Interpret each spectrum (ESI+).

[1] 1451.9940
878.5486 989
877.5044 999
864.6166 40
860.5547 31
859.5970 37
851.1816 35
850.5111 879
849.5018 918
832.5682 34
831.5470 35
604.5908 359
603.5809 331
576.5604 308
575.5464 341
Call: Tentative composition C79H146NaO17P2+. A better scan would help confirm this. Some main peaks are unassigned, so the spectrum may be mixed. tR 25.5 min.

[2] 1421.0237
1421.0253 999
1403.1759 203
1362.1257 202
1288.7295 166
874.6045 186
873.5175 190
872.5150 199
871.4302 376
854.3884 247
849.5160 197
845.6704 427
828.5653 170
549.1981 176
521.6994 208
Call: Tentative composition C77H148NO17P2+. A better scan would help confirm this. Some main peaks are unassigned, so the spectrum may be mixed. tR 25.6 min.

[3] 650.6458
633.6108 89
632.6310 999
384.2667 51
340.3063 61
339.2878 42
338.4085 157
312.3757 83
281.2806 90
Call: Tentative composition C42H84NO3+. tR 25.6 min.

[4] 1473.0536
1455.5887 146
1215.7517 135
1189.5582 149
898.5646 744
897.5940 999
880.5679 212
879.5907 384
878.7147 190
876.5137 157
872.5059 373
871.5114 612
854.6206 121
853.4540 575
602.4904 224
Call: Tentative composition C81H152NO17P2+. A better scan would help confirm this. Some main peaks are unassigned, so the spectrum may be mixed. tR 25.6 min.

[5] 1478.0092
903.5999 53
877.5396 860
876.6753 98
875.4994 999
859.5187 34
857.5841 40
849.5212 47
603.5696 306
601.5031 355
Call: Tentative composition C81H148NaO17P2+. A better scan would help confirm this. Some main peaks are unassigned, so the spectrum may be mixed. tR 25.7 min.

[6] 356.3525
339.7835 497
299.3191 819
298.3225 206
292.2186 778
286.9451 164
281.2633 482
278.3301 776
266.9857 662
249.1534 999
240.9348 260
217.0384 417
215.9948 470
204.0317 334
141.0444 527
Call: Tentative composition C22H46NO2+. Some main peaks are unassigned, so the spectrum may be mixed. tR 25.7 min.

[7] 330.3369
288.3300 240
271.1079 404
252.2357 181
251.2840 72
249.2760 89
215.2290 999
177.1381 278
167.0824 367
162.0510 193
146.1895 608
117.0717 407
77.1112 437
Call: Tentative composition C20H44NO2+. Some main peaks are unassigned, so the spectrum may be mixed. tR 25.7 min.

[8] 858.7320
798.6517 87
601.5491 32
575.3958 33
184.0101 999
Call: Tentative composition C50H101NO7P+. A better scan would help confirm this. Some main peaks are unassigned, so the spectrum may be mixed. tR 25.8 min.

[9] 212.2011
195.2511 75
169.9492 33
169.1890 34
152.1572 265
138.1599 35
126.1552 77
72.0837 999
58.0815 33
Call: Tentative composition C13H26NO+. Some main peaks are unassigned, so the spectrum may be mixed. tR 25.8 min.

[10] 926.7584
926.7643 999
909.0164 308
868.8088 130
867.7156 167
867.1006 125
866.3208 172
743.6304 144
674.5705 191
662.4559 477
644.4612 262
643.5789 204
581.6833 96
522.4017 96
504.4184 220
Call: Tentative composition C54H105NO8P+. This ion alone may not settle the call. tR 25.8 min.

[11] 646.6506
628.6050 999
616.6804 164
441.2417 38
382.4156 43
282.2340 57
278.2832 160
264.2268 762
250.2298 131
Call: The ion is C43H84NO2+. A better scan would help confirm this. Some main peaks are unassigned, so the spectrum may be mixed. tR 25.9 min.

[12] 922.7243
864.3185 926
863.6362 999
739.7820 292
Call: Tentative composition C52H102NNaO8P+. This ion alone may not settle the call. tR 25.9 min.

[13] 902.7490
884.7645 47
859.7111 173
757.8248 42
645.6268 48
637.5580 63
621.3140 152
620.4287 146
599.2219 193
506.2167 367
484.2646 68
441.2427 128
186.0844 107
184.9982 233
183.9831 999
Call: Tentative composition C52H103NO8P+. The selected precursor is its M+2 isotope peak. tR 25.9 min.

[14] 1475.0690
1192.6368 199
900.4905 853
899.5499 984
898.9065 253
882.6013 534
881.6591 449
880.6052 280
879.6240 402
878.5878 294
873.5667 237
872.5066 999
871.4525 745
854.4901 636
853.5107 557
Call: Tentative composition C81H154NO17P2+. A better scan would help confirm this. Some main peaks are unassigned, so the spectrum may be mixed. tR 26.0 min.

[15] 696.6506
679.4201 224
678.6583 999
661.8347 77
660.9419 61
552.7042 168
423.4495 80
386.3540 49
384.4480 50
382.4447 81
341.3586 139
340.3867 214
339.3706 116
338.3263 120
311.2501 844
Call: Tentative composition C43H86NO5+. Some main peaks are unassigned, so the spectrum may be mixed. tR 26.0 min.

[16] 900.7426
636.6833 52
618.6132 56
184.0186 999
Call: Tentative composition C52H103NO8P+. A better scan would help confirm this. Some main peaks are unassigned, so the spectrum may be mixed. tR 26.0 min.

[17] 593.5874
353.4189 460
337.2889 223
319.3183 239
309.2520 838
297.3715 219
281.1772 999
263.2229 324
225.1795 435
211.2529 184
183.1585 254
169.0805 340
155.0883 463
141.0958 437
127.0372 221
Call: Tentative composition C39H77O3+. This ion alone may not settle the call. Some main peaks are unassigned, so the spectrum may be mixed. tR 26.0 min.

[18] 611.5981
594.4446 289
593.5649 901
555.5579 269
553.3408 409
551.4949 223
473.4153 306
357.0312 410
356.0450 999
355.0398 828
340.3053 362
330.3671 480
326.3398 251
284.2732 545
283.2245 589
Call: Tentative composition C39H79O4+. A better scan would help confirm this. Some main peaks are unassigned, so the spectrum may be mixed. tR 26.1 min.

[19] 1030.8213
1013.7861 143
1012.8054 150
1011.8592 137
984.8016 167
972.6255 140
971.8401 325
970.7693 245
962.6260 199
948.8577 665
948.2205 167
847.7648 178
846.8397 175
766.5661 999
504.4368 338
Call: Tentative composition C62H113NO8P+. tR 26.2 min.

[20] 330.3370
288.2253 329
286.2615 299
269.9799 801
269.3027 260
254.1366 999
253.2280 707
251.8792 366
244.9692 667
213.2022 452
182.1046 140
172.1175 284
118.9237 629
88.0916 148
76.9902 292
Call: Tentative composition C20H44NO2+. Some main peaks are unassigned, so the spectrum may be mixed. tR 26.2 min.

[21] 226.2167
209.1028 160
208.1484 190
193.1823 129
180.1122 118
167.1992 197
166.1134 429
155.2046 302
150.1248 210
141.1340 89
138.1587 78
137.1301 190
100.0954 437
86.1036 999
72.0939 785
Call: Tentative composition C14H28NO+. A better scan would help confirm this. Some main peaks are unassigned, so the spectrum may be mixed. tR 26.2 min.

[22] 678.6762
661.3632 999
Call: Tentative composition C44H88NO3+. A better scan would help confirm this. Some main peaks are unassigned, so the spectrum may be mixed. tR 26.2 min.

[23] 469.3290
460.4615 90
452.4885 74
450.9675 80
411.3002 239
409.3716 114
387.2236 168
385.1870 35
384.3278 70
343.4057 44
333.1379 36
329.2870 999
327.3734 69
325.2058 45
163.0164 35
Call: Tentative composition C28H46NaO4+. A better scan would help confirm this. tR 26.3 min.

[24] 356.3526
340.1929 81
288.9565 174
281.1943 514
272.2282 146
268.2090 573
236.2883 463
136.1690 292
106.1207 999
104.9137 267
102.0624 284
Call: Tentative composition C22H46NO2+. Some main peaks are unassigned, so the spectrum may be mixed. tR 26.3 min.

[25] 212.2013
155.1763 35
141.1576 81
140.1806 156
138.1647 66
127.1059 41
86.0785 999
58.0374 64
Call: Tentative composition C13H26NO+. Some main peaks are unassigned, so the spectrum may be mixed. tR 26.4 min.

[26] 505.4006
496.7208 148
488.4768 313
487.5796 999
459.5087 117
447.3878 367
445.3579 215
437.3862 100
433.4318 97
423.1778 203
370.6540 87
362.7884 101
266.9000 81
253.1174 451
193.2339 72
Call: Tentative composition C30H53N2O4+. A better scan would help confirm this. Some main peaks are unassigned, so the spectrum may be mixed. tR 26.5 min.

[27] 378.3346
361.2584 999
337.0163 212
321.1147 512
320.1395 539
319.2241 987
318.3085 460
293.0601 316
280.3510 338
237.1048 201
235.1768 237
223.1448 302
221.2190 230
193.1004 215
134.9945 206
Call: Tentative composition C22H45NNaO2+. This ion alone may not settle the call. Some main peaks are unassigned, so the spectrum may be mixed. tR 26.5 min.

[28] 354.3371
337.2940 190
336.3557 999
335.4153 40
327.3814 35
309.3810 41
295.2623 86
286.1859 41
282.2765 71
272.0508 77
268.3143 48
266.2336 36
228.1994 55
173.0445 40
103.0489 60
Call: Tentative composition C22H44NO2+. Some main peaks are unassigned, so the spectrum may be mixed. tR 26.5 min.

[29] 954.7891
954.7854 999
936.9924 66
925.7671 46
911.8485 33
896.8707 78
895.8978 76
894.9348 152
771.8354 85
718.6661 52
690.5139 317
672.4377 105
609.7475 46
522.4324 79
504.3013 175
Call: Tentative composition C56H109NO8P+. This ion alone may not settle the call. tR 26.5 min.

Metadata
Source: Homo sapiens
MS platform: LTQ Orbitrap Velos
Time: 48 h
Material: cells
Strain: HEK293T
Treatment: viral protein NSP2 plasmid
Data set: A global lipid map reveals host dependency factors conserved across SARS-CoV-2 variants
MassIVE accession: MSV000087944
